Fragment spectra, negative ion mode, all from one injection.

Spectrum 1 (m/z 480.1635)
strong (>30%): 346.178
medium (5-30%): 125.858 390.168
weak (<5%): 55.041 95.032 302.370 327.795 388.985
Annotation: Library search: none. Ranked ion formulas (unconfirmed): C24H25F3NO6-, score 0.26. Eluted at 29.2 min. Collision energy 21.5.

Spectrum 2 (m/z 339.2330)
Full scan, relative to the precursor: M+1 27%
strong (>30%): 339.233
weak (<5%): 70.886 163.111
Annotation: The ion is C23H31O2-. A better scan would help confirm this. Eluted at 29.3 min. Collision energy 21.5.

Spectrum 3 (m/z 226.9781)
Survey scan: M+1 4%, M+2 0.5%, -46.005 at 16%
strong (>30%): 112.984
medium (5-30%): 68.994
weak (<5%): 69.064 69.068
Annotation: Reads as inorganic or metal-containing ion. Estimated probability 0.65. Eluted at 29.4 min. Collision energy 21.5.

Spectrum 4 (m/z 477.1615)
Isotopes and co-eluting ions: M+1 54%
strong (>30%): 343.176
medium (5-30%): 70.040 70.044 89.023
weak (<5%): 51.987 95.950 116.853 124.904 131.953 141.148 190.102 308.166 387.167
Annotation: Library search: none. No formula scored well. Eluted at 29.7 min. Collision energy 21.5.

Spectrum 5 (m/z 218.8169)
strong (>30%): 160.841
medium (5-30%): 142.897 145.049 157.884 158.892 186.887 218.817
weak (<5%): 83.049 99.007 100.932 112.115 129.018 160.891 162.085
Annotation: Reads as inorganic or metal-containing ion. Estimated probability 0.80. The spectrum may be mixed. Eluted at 30.0 min. Collision energy 21.5.

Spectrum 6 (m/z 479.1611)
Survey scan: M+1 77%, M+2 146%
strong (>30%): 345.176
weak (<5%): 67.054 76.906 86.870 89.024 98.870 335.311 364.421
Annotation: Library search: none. No formula scored well. Eluted at 30.4 min. Collision energy 21.5.

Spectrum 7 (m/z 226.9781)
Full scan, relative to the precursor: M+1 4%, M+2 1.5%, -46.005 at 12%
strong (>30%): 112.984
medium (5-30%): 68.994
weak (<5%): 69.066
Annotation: Reads as inorganic or metal-containing ion. Estimated probability 0.65. Eluted at 30.7 min. Collision energy 21.5.

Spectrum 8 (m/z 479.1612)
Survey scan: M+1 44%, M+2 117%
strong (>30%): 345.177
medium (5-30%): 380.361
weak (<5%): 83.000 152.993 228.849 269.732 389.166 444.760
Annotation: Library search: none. No formula scored well. Eluted at 30.8 min. Collision energy 21.5.

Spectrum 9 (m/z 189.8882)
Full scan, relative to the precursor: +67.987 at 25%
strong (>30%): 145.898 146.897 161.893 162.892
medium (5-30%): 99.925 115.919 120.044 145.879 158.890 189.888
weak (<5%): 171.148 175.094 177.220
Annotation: Reads as inorganic or metal-containing ion. Estimated probability 0.80. Eluted at 35.2 min. Collision energy 21.5.

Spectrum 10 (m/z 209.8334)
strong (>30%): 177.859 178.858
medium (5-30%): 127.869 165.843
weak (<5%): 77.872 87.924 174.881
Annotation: Reads as inorganic or metal-containing ion. Estimated probability 0.80. The spectrum may be mixed. Eluted at 35.9 min. Collision energy 21.5.

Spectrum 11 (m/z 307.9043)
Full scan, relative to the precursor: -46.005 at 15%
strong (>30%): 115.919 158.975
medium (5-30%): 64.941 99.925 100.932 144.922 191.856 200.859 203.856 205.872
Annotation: Reads as inorganic or metal-containing ion. Estimated probability 0.80. Eluted at 38.7 min. Collision energy 21.5.

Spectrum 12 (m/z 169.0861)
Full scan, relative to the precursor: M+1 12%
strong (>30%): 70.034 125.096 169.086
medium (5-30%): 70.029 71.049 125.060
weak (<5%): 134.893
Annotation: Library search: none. No formula scored well. Mass differences fit CO2 to 125.096. Eluted at 40.8 min. Collision energy 21.5.

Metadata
Source: Solanum lycopersicum
MS platform: Thermo Q Exactive Plus Orbitrap
Study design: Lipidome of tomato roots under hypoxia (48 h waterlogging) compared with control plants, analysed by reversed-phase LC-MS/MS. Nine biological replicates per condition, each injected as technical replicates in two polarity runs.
Sample: treatment: hypoxia (48 h waterlogging); material: roots; extract: isopropanol/chloroform/methanol lipid extraction; method: C30 reversed phase, negative mode; strain: Moneymaker
Study: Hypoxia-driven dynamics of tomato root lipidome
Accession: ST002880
